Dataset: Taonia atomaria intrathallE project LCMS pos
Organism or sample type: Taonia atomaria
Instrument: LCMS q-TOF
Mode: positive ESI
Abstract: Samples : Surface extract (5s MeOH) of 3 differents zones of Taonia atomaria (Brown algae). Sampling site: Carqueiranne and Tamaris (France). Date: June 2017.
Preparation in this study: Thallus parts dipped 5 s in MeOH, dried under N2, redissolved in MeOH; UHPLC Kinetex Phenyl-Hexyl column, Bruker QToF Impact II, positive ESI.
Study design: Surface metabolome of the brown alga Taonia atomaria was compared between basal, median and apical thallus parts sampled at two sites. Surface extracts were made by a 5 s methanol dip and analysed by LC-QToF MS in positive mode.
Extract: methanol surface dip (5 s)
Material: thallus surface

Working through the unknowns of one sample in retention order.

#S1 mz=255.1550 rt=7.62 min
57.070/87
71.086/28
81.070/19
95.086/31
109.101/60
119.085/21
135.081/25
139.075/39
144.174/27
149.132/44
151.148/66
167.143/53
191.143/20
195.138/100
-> Ion C14H23O4+, likely [M+H]+ of C14H22O4; structure open. Estimated probability 0.86.
Assigned peaks: 57.070 C4H9+; 71.086 C5H11+; 81.070 C6H9+; 95.086 C7H11+; 109.101 C8H13+; 119.085 C9H11+; 135.081 C9H11O+; 139.075 C8H11O2+; 149.132 C11H17+; 151.148 C11H19+; 167.143 C11H19O+; 191.143 C13H19O+; 195.138 C12H19O2+

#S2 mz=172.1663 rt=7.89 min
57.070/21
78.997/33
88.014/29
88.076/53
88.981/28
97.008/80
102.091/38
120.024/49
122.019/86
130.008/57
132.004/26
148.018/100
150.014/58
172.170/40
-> Ion C10H22NO+, likely [M+H]+ of C10H21NO; structure open. Some main peaks are unassigned, so the spectrum may be mixed.

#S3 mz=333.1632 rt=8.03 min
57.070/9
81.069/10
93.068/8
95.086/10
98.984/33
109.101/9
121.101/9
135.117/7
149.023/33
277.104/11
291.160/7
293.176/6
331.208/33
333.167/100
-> Best ion formula, uncertain: C17H26NaO5+. This ion alone may not settle the call. Estimated probability 0.71.
Assigned peaks: 57.070 C4H9+; 81.069 C6H9+; 95.086 C7H11+; 109.101 C8H13+; 121.101 C9H13+; 135.117 C10H15+; 149.023 C8H5O3+; 291.160 C17H23O4+; 333.167 C17H26NaO5+ (precursor)

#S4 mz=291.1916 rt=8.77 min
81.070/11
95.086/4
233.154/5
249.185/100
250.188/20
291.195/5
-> Best ion formula, uncertain: C18H27O3+. Estimated probability 0.80.
Assigned peaks: 81.070 C6H9+; 233.154 C15H21O2+; 249.185 C16H25O2+; 291.195 C18H27O3+ (precursor)
Possible structures for C18H26O3 [M+H]+ (probability): 0.42 Octinoxate, CCCCC(CC)COC(=O)C=Cc1ccc(OC)cc1; 0.03 COc1cc(C)c(OC(C)=O)c2c1C(C)CCC2C(C)C; 0.55 other

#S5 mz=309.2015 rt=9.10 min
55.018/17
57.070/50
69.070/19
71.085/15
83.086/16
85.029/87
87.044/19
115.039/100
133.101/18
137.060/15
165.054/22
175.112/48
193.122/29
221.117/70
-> Ion C18H29O4+, likely [M+H]+ of C18H28O4; structure open. Estimated probability 0.79.
Assigned peaks: 55.018 C3H3O+; 57.070 C4H9+; 69.070 C5H9+; 71.085 C5H11+; 83.086 C6H11+; 85.029 C4H5O2+; 87.044 C4H7O2+; 115.039 C5H7O3+; 133.101 C10H13+; 137.060 C8H9O2+; 165.054 C9H9O3+; 175.112 C12H15O+; 193.122 C12H17O2+; 221.117 C13H17O3+

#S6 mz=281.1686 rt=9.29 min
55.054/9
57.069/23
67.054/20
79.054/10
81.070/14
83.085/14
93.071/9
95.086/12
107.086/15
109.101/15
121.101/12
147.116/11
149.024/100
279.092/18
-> Composition C14H26NaO4+; not identified further. This ion alone may not settle the call. Estimated probability 0.95.
Assigned peaks: 55.054 C4H7+; 57.069 C4H9+; 67.054 C5H7+; 79.054 C6H7+; 81.070 C6H9+; 83.085 C6H11+; 93.071 C7H9+; 95.086 C7H11+; 107.086 C8H11+; 109.101 C8H13+; 121.101 C9H13+; 147.116 C11H15+

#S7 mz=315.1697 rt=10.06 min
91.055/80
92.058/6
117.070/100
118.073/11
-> Composition C23H23O+; not identified further. This scan alone may not settle the call. Estimated probability 0.93.
Assigned peaks: 91.055 C7H7+; 117.070 C9H9+
Possible structures for C23H22O [M+H]+ (probability): 0.27 1,3,5-triphenylpentan-1-one, O=C(CC(CCc1ccccc1)c1ccccc1)c1ccccc1; 0.73 other

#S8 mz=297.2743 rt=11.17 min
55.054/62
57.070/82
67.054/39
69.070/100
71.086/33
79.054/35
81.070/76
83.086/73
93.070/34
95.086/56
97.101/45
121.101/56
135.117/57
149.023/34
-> A weak lead: FA 18:1 methyl ester, C19H36O2, [M+H]+. Estimated probability 0.64.
Assigned peaks: 55.054 C4H7+; 57.070 C4H9+; 67.054 C5H7+; 69.070 C5H9+; 71.086 C5H11+; 79.054 C6H7+; 81.070 C6H9+; 83.086 C6H11+; 93.070 C7H9+; 95.086 C7H11+; 97.101 C7H13+; 121.101 C9H13+; 135.117 C10H15+

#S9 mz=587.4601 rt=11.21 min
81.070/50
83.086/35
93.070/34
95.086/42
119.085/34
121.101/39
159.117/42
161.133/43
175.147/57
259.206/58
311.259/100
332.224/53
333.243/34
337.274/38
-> Best ion formula, uncertain: C37H63O5+.
Assigned peaks: 81.070 C6H9+; 83.086 C6H11+; 93.070 C7H9+; 95.086 C7H11+; 119.085 C9H11+; 121.101 C9H13+; 159.117 C12H15+; 161.133 C12H17+; 175.147 C13H19+; 259.206 C18H27O+; 311.259 C19H35O3+; 333.243 C21H33O3+; 337.274 C21H37O3+

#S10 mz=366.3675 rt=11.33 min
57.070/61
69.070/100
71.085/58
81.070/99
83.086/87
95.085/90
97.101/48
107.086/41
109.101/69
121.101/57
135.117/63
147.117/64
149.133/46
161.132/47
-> Ion C24H48NO+, likely [M+H]+ of C24H47NO; structure open. Class: Fatty Acyls. This scan alone may not settle the call. Estimated probability 0.80.
Assigned peaks: 57.070 C4H9+; 69.070 C5H9+; 71.085 C5H11+; 81.070 C6H9+; 83.086 C6H11+; 95.085 C7H11+; 97.101 C7H13+; 107.086 C8H11+; 109.101 C8H13+; 121.101 C9H13+; 135.117 C10H15+; 147.117 C11H15+; 149.133 C11H17+; 161.132 C12H17+

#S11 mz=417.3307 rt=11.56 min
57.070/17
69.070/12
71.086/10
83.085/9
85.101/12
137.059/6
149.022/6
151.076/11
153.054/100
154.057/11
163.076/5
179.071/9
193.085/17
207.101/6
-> Best ion formula, uncertain: C27H45O3+. This scan alone may not settle the call. Estimated probability 0.78.
Assigned peaks: 57.070 C4H9+; 69.070 C5H9+; 71.086 C5H11+; 83.085 C6H11+; 85.101 C6H13+; 137.059 C8H9O2+; 151.076 C9H11O2+; 153.054 C8H9O3+; 163.076 C10H11O2+; 179.071 C10H11O3+; 207.101 C12H15O3+

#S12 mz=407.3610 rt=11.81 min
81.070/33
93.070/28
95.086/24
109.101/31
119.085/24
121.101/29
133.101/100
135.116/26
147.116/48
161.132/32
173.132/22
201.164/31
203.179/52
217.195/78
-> Best ion formula, uncertain: C30H47+. This scan alone may not settle the call. Estimated probability 0.64.
Assigned peaks: 81.070 C6H9+; 93.070 C7H9+; 95.086 C7H11+; 109.101 C8H13+; 119.085 C9H11+; 121.101 C9H13+; 133.101 C10H13+; 135.116 C10H15+; 147.116 C11H15+; 161.132 C12H17+; 173.132 C13H17+; 201.164 C15H21+; 203.179 C15H23+; 217.195 C16H25+

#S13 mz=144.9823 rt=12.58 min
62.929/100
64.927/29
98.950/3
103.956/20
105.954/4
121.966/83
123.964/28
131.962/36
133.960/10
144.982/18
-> Reads as inorganic or metal-containing ion. Estimated probability 0.80.

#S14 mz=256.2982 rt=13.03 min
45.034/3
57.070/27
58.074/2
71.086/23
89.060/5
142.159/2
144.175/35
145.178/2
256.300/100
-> Best ion formula, uncertain: C17H38N+. Estimated probability 0.80.
Assigned peaks: 57.070 C4H9+; 71.086 C5H11+; 142.159 C9H20N+; 144.175 C9H22N+; 256.300 C17H38N+ (precursor)

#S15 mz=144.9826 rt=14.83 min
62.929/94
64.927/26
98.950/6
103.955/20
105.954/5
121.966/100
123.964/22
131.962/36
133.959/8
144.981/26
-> Reads as inorganic or metal-containing ion. Estimated probability 0.80.

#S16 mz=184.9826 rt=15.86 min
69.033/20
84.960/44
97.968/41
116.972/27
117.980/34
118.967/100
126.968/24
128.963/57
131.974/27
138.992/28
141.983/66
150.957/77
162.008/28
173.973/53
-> Reads as inorganic or metal-containing ion. Estimated probability 0.80.
